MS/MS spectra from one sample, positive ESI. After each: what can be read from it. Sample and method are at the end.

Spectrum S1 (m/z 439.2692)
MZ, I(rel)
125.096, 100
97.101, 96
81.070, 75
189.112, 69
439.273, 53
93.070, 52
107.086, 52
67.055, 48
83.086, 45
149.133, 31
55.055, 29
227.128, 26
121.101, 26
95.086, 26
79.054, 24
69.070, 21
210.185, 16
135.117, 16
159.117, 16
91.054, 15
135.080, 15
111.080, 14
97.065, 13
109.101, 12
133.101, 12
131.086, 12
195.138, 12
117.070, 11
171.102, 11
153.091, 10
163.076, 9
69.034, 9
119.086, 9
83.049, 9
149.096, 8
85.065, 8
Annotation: Candidate ion formulas, none certain: C24H39O7+, score 0.83. Top candidate: [M+H]+ of C24H38O7. If C24H39O7+: main product ions: 227.128 C12H19O4+, 195.138 C12H19O2+, 189.112 C9H17O4+, 171.102 C9H15O3+, 163.076 C10H11O2+, 159.117 C12H15+, 153.091 C9H13O2+, 149.133 C11H17+, 149.096 C10H13O+, 135.117 C10H15+, 135.080 C9H11O+, 133.101 C10H13+, 131.086 C10H11+, 119.086 C9H11+, 117.070 C9H9+, 111.080 C7H11O+, 109.101 C8H13+, 107.086 C8H11+, 97.101 C7H13+, 97.065 C6H9O+, 95.086 C7H11+, 93.070 C7H9+, 91.054 C7H7+, 85.065 C5H9O+, 83.086 C6H11+, 83.049 C5H7O+, 81.070 C6H9+, 79.054 C6H7+, 69.070 C5H9+, 69.034 C4H5O+, 67.055 C5H7+, 55.055 C4H7+. Eluted at 307 s.

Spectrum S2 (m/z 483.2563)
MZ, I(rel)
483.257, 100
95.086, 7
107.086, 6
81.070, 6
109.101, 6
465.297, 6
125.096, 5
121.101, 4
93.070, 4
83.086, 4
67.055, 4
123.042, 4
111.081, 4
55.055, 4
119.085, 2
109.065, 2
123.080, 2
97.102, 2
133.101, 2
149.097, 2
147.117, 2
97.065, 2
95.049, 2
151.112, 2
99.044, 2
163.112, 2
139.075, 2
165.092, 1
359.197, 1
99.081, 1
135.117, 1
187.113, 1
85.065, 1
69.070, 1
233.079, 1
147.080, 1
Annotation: Fragments with one fitting formula: 165.092 C10H13O2+, 163.112 C11H15O+, 151.112 C10H15O+, 149.097 C10H13O+, 147.117 C11H15+, 135.117 C10H15+, 133.101 C10H13+, 123.080 C8H11O+, 119.085 C9H11+, 111.081 C7H11O+, 109.101 C8H13+, 109.065 C7H9O+, 107.086 C8H11+, 99.081 C6H11O+, 99.044 C5H7O2+, 97.102 C7H13+, 97.065 C6H9O+, 95.086 C7H11+, 95.049 C6H7O+, 93.070 C7H9+, 85.065 C5H9O+, 83.086 C6H11+, 81.070 C6H9+, 69.070 C5H9+, 67.055 C5H7+, 55.055 C4H7+. Candidate ion formulas, none certain: C23H40NaO9+, score 0.20. Eluted at 308 s.

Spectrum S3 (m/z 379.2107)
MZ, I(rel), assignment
379.210, 100, C21H31O6+ (precursor)
209.118, 44, C12H17O3+
149.060, 16, C9H9O2+
95.086, 15, C7H11+
107.086, 15, C8H11+
105.034, 14, C7H5O+
81.070, 13, C6H9+
93.070, 13, C7H9+
125.060, 12, C7H9O2+
125.096, 12, 
99.080, 11, C6H11O+
163.112, 11, C11H15O+
121.102, 11, 
361.240, 10, 
109.101, 10, C8H13+
145.101, 10, C11H13+
183.138, 10, C11H19O2+
163.075, 9, C10H11O2+
191.106, 8, C12H15O2+
149.096, 8, C10H13O+
69.070, 4, C5H9+
85.065, 4, C5H9O+
97.065, 4, C6H9O+
123.080, 4, C8H11O+
135.117, 4, C10H15+
69.034, 4, C4H5O+
361.199, 4, 
181.123, 4, C11H17O2+
99.044, 4, C5H7O2+
71.049, 4, C4H7O+
105.070, 4, C8H9+
153.092, 4, C9H13O2+
179.107, 4, C11H15O2+
127.076, 4, C7H11O2+
133.101, 4, C10H13+
83.086, 4, C6H11+
Annotation: Ion C21H31O6+, likely [M+H]+ of C21H30O6; structure open. Confidence 0.74. Eluted at 309 s.

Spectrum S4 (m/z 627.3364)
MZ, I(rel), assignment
125.096, 100, 
227.128, 99, C12H19O4+
97.101, 81, C7H13+
189.112, 66, C9H17O4+
627.337, 47, C32H51O12+ (precursor)
107.086, 35, C8H11+
149.096, 34, C10H13O+
83.086, 32, C6H11+
381.135, 31, 
79.054, 25, C6H7+
55.055, 24, C4H7+
93.070, 23, C7H9+
121.101, 23, 
67.055, 21, C5H7+
81.070, 20, C6H9+
95.086, 20, C7H11+
153.091, 19, C9H13O2+
177.091, 18, C11H13O2+
171.102, 18, C9H15O3+
135.080, 17, C9H11O+
439.232, 17, C23H35O8+
167.107, 16, C10H15O2+
213.112, 15, C11H17O4+
131.086, 14, C10H11+
69.070, 14, C5H9+
91.054, 13, C7H7+
397.222, 12, C21H33O7+
319.136, 12, 
81.034, 12, C5H5O+
111.080, 12, C7H11O+
109.101, 10, C8H13+
159.081, 10, C11H11O+
251.128, 6, C14H19O4+
133.101, 6, C10H13+
139.112, 6, C9H15O+
95.049, 6, C6H7O+
Annotation: Tentative composition C32H51O12+. Confidence 0.59. Eluted at 305 s.

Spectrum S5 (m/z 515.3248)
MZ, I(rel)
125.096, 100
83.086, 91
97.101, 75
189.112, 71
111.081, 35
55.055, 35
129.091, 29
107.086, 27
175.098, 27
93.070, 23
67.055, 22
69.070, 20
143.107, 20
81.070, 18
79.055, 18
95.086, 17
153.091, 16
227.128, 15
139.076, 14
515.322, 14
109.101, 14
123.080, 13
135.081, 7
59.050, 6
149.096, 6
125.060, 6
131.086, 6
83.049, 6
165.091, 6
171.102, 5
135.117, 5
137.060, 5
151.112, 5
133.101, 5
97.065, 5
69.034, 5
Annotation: Fragments with one fitting formula: 171.102 C9H15O3+, 151.112 C10H15O+, 149.096 C10H13O+, 143.107 C8H15O2+, 135.117 C10H15+, 135.081 C9H11O+, 133.101 C10H13+, 131.086 C10H11+, 129.091 C7H13O2+, 125.060 C7H9O2+, 123.080 C8H11O+, 111.081 C7H11O+, 109.101 C8H13+, 107.086 C8H11+, 97.101 C7H13+, 95.086 C7H11+, 93.070 C7H9+, 83.086 C6H11+, 83.049 C5H7O+, 81.070 C6H9+, 79.055 C6H7+, 69.070 C5H9+, 69.034 C4H5O+, 67.055 C5H7+, 59.050 C3H7O+, 55.055 C4H7+. Candidate ion formulas, none certain: C24H51O9S+, score 0.19. Eluted at 309 s.

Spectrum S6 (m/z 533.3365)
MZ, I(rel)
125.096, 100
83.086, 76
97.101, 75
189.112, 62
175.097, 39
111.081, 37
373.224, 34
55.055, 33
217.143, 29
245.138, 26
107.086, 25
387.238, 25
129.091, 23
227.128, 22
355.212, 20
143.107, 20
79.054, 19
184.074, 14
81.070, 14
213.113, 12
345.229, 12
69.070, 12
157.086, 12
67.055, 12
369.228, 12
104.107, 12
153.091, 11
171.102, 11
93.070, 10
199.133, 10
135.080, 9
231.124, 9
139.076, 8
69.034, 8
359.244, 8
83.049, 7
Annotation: Fragments with one fitting formula: 171.102 C9H15O3+, 157.086 C8H13O3+, 143.107 C8H15O2+, 139.076 C8H11O2+, 129.091 C7H13O2+, 111.081 C7H11O+, 107.086 C8H11+, 104.107 C5H14NO+, 97.101 C7H13+, 93.070 C7H9+, 83.086 C6H11+, 83.049 C5H7O+, 81.070 C6H9+, 79.054 C6H7+, 69.070 C5H9+, 69.034 C4H5O+, 67.055 C5H7+, 55.055 C4H7+. Candidate ion formulas, none certain: C26H50N2O7P+, score 0.09. Eluted at 308 s.

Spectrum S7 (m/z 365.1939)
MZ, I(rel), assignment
365.196, 100, C18H30NaO6+ (precursor)
347.185, 34, 
149.060, 20, C9H9O2+
321.174, 10, 
127.075, 7, C7H11O2+
105.034, 7, C7H5O+
81.070, 6, C6H9+
123.042, 6, C5H8NaO2+
193.123, 5, C12H17O2+
95.086, 5, C7H11+
291.197, 4, C18H27O3+
93.070, 4, C7H9+
249.148, 4, C15H21O3+
348.188, 4, 
123.081, 3, C8H11O+
109.065, 3, C7H9O+
99.081, 3, C6H11O+
107.086, 3, C8H11+
149.097, 3, C10H13O+
137.097, 3, C9H13O+
69.034, 3, C4H5O+
109.102, 3, C8H13+
99.044, 3, C5H7O2+
151.112, 3, C10H15O+
71.086, 3, C5H11+
111.081, 3, C7H11O+
347.154, 2, 
233.114, 2, C12H18NaO3+
347.224, 2, 
145.102, 2, C11H13+
95.049, 2, C6H7O+
119.086, 2, C9H11+
67.055, 2, C5H7+
211.095, 2, C9H16NaO4+
139.076, 2, C8H11O2+
303.164, 2, 
Annotation: Tentative composition C18H30NaO6+. This ion alone may not settle the call. Confidence 0.84. Eluted at 306 s.

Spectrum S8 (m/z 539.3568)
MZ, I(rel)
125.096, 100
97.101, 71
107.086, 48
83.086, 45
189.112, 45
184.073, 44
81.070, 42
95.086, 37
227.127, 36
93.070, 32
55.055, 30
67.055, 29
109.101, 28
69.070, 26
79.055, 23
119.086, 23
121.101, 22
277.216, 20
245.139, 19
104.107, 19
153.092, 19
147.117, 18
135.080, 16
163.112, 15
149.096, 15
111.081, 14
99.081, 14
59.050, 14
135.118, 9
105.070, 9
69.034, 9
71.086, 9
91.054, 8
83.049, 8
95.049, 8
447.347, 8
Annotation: Fragments with one fitting formula: 163.112 C11H15O+, 153.092 C9H13O2+, 149.096 C10H13O+, 147.117 C11H15+, 135.118 C10H15+, 119.086 C9H11+, 111.081 C7H11O+, 109.101 C8H13+, 107.086 C8H11+, 105.070 C8H9+, 104.107 C5H14NO+, 99.081 C6H11O+, 97.101 C7H13+, 95.086 C7H11+, 95.049 C6H7O+, 93.070 C7H9+, 91.054 C7H7+, 83.086 C6H11+, 83.049 C5H7O+, 81.070 C6H9+, 79.055 C6H7+, 71.086 C5H11+, 69.070 C5H9+, 69.034 C4H5O+, 67.055 C5H7+, 59.050 C3H7O+, 55.055 C4H7+. Possible markers: 104.107 (choline). Eluted at 308 s.

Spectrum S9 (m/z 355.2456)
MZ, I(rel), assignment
355.247, 100, C18H36NaO5+ (precursor)
172.133, 15, 
83.086, 10, C6H11+
125.096, 9, 
97.101, 7, C7H13+
95.086, 7, C7H11+
81.070, 6, C6H9+
154.123, 6, 
109.101, 6, C8H13+
111.081, 6, C7H11O+
175.097, 6, C8H15O4+
107.086, 5, C8H11+
55.055, 5, C4H7+
67.055, 5, C5H7+
189.112, 5, C9H17O4+
184.133, 4, 
137.096, 4, C9H13O+
312.253, 4, 
222.150, 4, 
93.070, 4, C7H9+
69.070, 4, C5H9+
139.076, 4, C8H11O2+
119.086, 3, C9H11+
338.233, 3, 
320.223, 3, 
208.133, 3, 
129.091, 2, C7H13O2+
157.086, 2, C8H13O3+
166.123, 2, 
121.101, 2, 
79.054, 2, C6H7+
123.080, 2, C8H11O+
133.102, 1, C10H13+
71.086, 1, C5H11+
153.091, 1, C9H13O2+
186.149, 1, 
Annotation: Tentative composition C18H36NaO5+. This ion alone may not settle the call. Confidence 0.72. Eluted at 307 s.

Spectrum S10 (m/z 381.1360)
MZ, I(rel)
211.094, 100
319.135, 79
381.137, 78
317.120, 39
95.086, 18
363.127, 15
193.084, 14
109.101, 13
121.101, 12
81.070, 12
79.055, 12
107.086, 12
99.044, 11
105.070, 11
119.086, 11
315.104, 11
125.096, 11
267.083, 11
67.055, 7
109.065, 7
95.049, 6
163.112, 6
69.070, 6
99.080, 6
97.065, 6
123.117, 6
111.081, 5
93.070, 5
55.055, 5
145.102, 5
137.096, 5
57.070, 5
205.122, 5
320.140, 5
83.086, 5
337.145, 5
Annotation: Neutral losses: H2O to 363.127, CH2O2 + H2O to 317.120. Fragments with one fitting formula: 163.112 C11H15O+, 123.117 C9H15+, 119.086 C9H11+, 111.081 C7H11O+, 109.101 C8H13+, 109.065 C7H9O+, 107.086 C8H11+, 105.070 C8H9+, 99.080 C6H11O+, 99.044 C5H7O2+, 95.086 C7H11+, 95.049 C6H7O+, 93.070 C7H9+, 81.070 C6H9+, 79.055 C6H7+, 69.070 C5H9+, 67.055 C5H7+, 55.055 C4H7+. Candidate ion formulas, none certain: C13H26NaO11+, score 0.11. Eluted at 306 s.

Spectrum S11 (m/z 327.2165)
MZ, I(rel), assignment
95.086, 100, C7H11+
81.070, 73, C6H9+
93.070, 70, C7H9+
291.196, 61, C18H27O3+
109.102, 59, C8H13+
125.096, 58, 
107.085, 54, C8H11+
215.180, 53, C16H23+
121.101, 53, 
83.086, 49, C6H11+
97.101, 49, C7H13+
99.081, 46, C6H11O+
67.055, 44, C5H7+
119.086, 43, C9H11+
69.070, 42, C5H9+
133.101, 40, C10H13+
123.080, 39, C8H11O+
55.055, 38, C4H7+
79.055, 37, C6H7+
147.117, 34, C11H15+
105.070, 31, C8H9+
71.086, 30, C5H11+
145.101, 30, C11H13+
273.185, 30, C18H25O2+
97.065, 29, C6H9O+
137.096, 28, C9H13O+
163.112, 18, C11H15O+
131.086, 17, C10H11+
259.050, 17, 
175.111, 17, C12H15O+
153.091, 16, C9H13O2+
151.112, 16, C10H15O+
159.118, 15, C12H15+
137.060, 15, C8H9O2+
57.070, 14, C4H9+
241.039, 14, 
Annotation: Ion C18H31O5+, likely [M+H]+ of C18H30O5; structure open. Confidence 0.77. Eluted at 306 s.

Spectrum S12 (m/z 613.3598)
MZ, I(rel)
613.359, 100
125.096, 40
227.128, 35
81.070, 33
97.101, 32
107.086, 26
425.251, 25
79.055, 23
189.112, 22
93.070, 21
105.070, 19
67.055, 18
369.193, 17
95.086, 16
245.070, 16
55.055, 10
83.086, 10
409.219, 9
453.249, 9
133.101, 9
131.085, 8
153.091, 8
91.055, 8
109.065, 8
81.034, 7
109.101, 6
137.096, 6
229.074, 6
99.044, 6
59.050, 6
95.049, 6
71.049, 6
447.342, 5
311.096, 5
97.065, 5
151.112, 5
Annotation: Fragments with one fitting formula: 151.112 C10H15O+, 137.096 C9H13O+, 133.101 C10H13+, 131.085 C10H11+, 109.101 C8H13+, 109.065 C7H9O+, 107.086 C8H11+, 105.070 C8H9+, 99.044 C5H7O2+, 97.101 C7H13+, 97.065 C6H9O+, 95.086 C7H11+, 93.070 C7H9+, 91.055 C7H7+, 83.086 C6H11+, 81.070 C6H9+, 81.034 C5H5O+, 79.055 C6H7+, 71.049 C4H7O+, 67.055 C5H7+, 59.050 C3H7O+, 55.055 C4H7+. Possible markers: 91.055 (benzyl or tropylium). Eluted at 308 s.

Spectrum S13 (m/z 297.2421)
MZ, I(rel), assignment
81.070, 100, C6H9+
95.086, 95, C7H11+
279.232, 83, C18H31O2+
67.055, 68, C5H7+
109.101, 57, C8H13+
121.101, 57, 
93.070, 52, C7H9+
69.070, 51, C5H9+
57.070, 41, C4H9+
135.117, 40, C10H15+
107.086, 37, C8H11+
97.101, 35, C7H13+
261.221, 32, C18H29O+
123.117, 31, C9H15+
83.086, 31, C6H11+
71.086, 30, C5H11+
79.054, 26, C6H7+
139.112, 26, C9H15O+
125.096, 25, 
55.055, 22, C4H7+
279.196, 20, 
97.065, 19, C6H9O+
127.112, 19, C8H15O+
99.080, 19, C6H11O+
133.101, 18, C10H13+
119.086, 16, C9H11+
149.133, 15, C11H17+
137.133, 14, C10H17+
85.065, 13, C5H9O+
153.091, 13, C9H13O2+
141.128, 13, C9H17O+
261.185, 13, 
243.211, 13, C18H27+
147.117, 13, C11H15+
131.086, 12, C10H11+
280.236, 12, 
Annotation: A weak lead: FA 18:1;O2, C18H34O4, [M+H-H2O]+. Confidence 0.54. Eluted at 308 s.

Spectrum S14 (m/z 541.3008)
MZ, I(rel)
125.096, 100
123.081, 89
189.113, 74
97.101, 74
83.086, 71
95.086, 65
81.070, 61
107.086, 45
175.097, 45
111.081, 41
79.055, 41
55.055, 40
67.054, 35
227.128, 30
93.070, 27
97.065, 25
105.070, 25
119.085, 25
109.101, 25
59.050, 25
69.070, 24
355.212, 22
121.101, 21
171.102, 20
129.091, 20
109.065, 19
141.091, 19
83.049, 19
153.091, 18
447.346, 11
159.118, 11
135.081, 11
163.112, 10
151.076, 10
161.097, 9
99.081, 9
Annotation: Candidate ion formulas, none certain: C28H45O10+, score 0.82. If C28H45O10+: fragments: 355.212 C19H31O6+, 227.128 C12H19O4+, 189.113 C9H17O4+, 175.097 C8H15O4+, 171.102 C9H15O3+, 163.112 C11H15O+, 161.097 C11H13O+, 159.118 C12H15+, 153.091 C9H13O2+, 151.076 C9H11O2+, 141.091 C8H13O2+, 135.081 C9H11O+, 129.091 C7H13O2+, 123.081 C8H11O+, 119.085 C9H11+, 111.081 C7H11O+, 109.101 C8H13+, 109.065 C7H9O+, 107.086 C8H11+, 105.070 C8H9+, 99.081 C6H11O+, 97.101 C7H13+, 97.065 C6H9O+, 95.086 C7H11+, 93.070 C7H9+, 83.086 C6H11+, 83.049 C5H7O+, 81.070 C6H9+, 79.055 C6H7+, 69.070 C5H9+, 67.054 C5H7+, 59.050 C3H7O+, 55.055 C4H7+. Eluted at 307 s.

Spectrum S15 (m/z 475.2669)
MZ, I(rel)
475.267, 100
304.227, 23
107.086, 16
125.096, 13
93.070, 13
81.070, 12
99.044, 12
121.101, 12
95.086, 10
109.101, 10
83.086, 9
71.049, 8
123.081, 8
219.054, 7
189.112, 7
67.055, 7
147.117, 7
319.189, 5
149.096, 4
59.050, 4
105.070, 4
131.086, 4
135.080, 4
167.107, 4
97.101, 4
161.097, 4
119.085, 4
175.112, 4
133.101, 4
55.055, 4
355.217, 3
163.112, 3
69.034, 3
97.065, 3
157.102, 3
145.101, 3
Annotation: Fragments with one fitting formula: 167.107 C10H15O2+, 163.112 C11H15O+, 157.102 C12H13+, 149.096 C10H13O+, 147.117 C11H15+, 145.101 C11H13+, 133.101 C10H13+, 131.086 C10H11+, 123.081 C8H11O+, 119.085 C9H11+, 109.101 C8H13+, 107.086 C8H11+, 105.070 C8H9+, 99.044 C5H7O2+, 97.101 C7H13+, 97.065 C6H9O+, 95.086 C7H11+, 93.070 C7H9+, 83.086 C6H11+, 81.070 C6H9+, 71.049 C4H7O+, 69.034 C4H5O+, 67.055 C5H7+, 59.050 C3H7O+, 55.055 C4H7+. Eluted at 309 s.

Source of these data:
Sample origin: Homo sapiens
Mass spectrometer: Q Exactive
Extract: 90% ethanol
Method: C18 RP-UHPLC Q Exactive positive
Material: feces
Swab type: S3
Study: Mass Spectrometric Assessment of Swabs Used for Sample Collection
